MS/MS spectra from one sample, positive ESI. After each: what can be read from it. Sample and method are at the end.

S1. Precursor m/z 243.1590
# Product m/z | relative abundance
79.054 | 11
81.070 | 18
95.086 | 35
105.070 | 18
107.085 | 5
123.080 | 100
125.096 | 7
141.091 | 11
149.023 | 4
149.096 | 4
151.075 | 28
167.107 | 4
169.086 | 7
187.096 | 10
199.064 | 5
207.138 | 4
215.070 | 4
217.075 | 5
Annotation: Mass differences fit C4H8 to 187.096. Likely formula C13H22O4 ([M+H]+, ion C13H23O4+). (p = 0.87). It comes off at 143 s.

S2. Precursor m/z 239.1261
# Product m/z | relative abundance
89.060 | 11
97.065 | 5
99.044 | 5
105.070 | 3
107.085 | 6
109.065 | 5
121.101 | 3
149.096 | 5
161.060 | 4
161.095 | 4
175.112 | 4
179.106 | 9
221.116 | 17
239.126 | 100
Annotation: Mass differences fit H2O to 221.116. Likely formula C11H20O4 ([M+Na]+, ion C11H20NaO4+). A better scan would help confirm this. (p = 0.85). It comes off at 125 s.

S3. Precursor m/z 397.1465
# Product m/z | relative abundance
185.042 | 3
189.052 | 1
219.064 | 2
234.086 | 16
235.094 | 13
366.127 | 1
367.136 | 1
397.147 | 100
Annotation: Mass differences fit C6H10O5 to 235.094. Tentatively Dihydrosyringin, COc1cc(CCCO)cc(OC)c1OC1OC(CO)C(O)C(O)C1O or a related isomer (C17H26O9, [M+Na]+). (p = 0.54). It comes off at 126 s.
Candidates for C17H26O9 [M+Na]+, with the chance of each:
Dihydrosyringin, COc1cc(CCCO)cc(OC)c1OC1OC(CO)C(O)C(O)C1O (0.54)
something else (0.46)

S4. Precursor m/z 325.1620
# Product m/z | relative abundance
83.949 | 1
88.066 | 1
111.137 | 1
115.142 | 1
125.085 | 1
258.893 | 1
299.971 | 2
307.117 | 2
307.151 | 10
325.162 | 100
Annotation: Mass differences fit H2O to 307.151. Tentative composition C15H26NaO6+. It comes off at 113 s.

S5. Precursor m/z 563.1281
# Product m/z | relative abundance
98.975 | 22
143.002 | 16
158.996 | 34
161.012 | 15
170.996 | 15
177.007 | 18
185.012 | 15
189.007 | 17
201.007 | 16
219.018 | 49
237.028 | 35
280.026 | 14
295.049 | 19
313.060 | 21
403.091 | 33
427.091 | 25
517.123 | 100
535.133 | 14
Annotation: Mass differences fit CO to 535.133, CH2O2 to 517.123. No formula scored well. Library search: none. It comes off at 128 s.

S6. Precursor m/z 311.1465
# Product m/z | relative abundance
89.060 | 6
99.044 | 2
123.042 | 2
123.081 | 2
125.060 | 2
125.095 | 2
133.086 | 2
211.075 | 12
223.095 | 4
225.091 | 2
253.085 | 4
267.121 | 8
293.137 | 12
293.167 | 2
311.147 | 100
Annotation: Mass differences fit H2O to 293.137. Likely formula C14H24O6 ([M+Na]+, ion C14H24NaO6+). (p = 0.89). It comes off at 144 s.

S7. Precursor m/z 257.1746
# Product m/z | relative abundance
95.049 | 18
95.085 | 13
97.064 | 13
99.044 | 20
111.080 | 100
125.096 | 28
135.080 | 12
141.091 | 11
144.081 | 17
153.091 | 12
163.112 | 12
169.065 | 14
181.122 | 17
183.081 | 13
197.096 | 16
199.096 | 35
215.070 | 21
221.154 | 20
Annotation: Mass differences fit 2 H2O to 221.154. Composition C14H25O4+; not identified further. A better scan would help confirm this. (p = 0.92). It comes off at 152 s.

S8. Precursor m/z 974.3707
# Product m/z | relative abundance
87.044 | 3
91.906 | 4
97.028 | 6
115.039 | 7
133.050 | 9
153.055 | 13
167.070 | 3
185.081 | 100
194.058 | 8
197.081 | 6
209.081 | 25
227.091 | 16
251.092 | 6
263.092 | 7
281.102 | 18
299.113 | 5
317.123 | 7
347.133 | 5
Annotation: Tentative composition C40H64NO26+. (p = 0.67). It comes off at 130 s.

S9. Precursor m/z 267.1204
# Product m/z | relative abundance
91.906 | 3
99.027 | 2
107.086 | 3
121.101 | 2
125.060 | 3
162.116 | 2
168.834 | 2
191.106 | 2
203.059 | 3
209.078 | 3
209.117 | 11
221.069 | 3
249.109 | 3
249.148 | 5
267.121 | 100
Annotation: Mass differences fit H2O to 249.109. Likely formula C12H20O5 ([M+Na]+, ion C12H20NaO5+). A better scan would help confirm this. (p = 0.75). It comes off at 117 s.

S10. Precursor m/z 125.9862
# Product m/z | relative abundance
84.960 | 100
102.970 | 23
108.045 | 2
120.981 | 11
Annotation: Likely calcium adduct ion: CaC3H4NO2+. (p = 0.65). It comes off at 114 s.

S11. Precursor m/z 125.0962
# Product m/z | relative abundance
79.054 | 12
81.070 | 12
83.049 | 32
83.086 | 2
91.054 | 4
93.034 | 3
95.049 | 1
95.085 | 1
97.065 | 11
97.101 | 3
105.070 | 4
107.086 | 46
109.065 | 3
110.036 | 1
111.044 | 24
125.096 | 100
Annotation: Mass differences fit H2O to 107.086, C2H4 to 97.065, C3H6 to 83.049, C2H6O to 79.054. Likely formula C8H12O ([M+H]+, ion C8H13O+). (p = 0.79). It comes off at 141 s.
Candidates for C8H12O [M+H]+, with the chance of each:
2,4-dimethylcyclohex-2-en-1-one, CC1=CC(C)CCC1=O (0.03)
3,4-dimethylcyclohex-2-en-1-one, CC1=CC(=O)CCC1C (0.03)
1-(5-methylcyclopenten-1-yl)ethanone, CC(=O)C1=CCCC1C (0.03)
2,3-Dimethyl-2-cyclohexen-1-one, CC1=C(C)C(=O)CCC1 (0.03)
something else (0.88)

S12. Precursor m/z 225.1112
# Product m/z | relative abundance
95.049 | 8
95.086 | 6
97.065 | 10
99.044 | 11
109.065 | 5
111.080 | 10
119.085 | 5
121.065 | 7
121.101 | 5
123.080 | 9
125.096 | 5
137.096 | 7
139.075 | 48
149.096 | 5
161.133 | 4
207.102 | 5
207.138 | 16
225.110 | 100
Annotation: Small ions: 137.096 C9H13O+, 123.080 C8H11O+, 121.065 C8H9O+, 111.080 C7H11O+, 99.044 C5H7O2+, 97.065 C6H9O+, 95.086 C7H11+, 95.049 C6H7O+. No formula scored well. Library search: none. It comes off at 152 s.

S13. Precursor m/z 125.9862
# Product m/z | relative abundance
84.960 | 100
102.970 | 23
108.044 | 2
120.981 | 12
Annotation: Likely calcium adduct ion: CaC3H4NO2+. (p = 0.65). It comes off at 134 s.

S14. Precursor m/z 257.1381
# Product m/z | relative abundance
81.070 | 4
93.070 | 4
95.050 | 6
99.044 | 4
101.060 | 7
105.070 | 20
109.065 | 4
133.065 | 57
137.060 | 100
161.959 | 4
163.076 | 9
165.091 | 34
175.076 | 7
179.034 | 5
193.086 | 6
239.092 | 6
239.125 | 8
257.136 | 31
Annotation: [M+H]+ of C13H20O5; best candidate, uncertain: 2-[4-(3-Hydroxypropyl)-2-methoxyphenoxy]-1,3-propanediol, COc1cc(CCCO)ccc1OC(CO)CO. (p = 0.64). It comes off at 141 s.
Candidates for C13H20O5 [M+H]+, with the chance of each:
2-[4-(3-Hydroxypropyl)-2-methoxyphenoxy]-1,3-propanediol, COc1cc(CCCO)ccc1OC(CO)CO (0.64)
something else (0.36)

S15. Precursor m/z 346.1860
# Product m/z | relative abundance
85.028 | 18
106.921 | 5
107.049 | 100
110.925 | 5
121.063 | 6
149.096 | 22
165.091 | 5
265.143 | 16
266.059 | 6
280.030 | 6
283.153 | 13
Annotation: Tentatively Rhododendrin, CC(CCc1ccc(O)cc1)OC1OC(CO)C(O)C(O)C1O or a related isomer (C16H24O7, [M+NH4]+). (p = 0.55). It comes off at 152 s.
Candidates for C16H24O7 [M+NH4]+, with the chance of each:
Rhododendrin, CC(CCc1ccc(O)cc1)OC1OC(CO)C(O)C(O)C1O (0.55)
CC(O)CCc1ccc(OC2OC(CO)C(O)C(O)C2O)cc1 (0.12)
something else (0.33)

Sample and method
Species named by the depositors: Homo sapiens
Mass spectrometer: Q Exactive
Study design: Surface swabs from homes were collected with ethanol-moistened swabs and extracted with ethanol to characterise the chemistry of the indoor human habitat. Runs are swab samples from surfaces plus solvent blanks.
Setting: house
Material: surface swab
Extract: ethanol
Study: Homechem LCMS data
Repository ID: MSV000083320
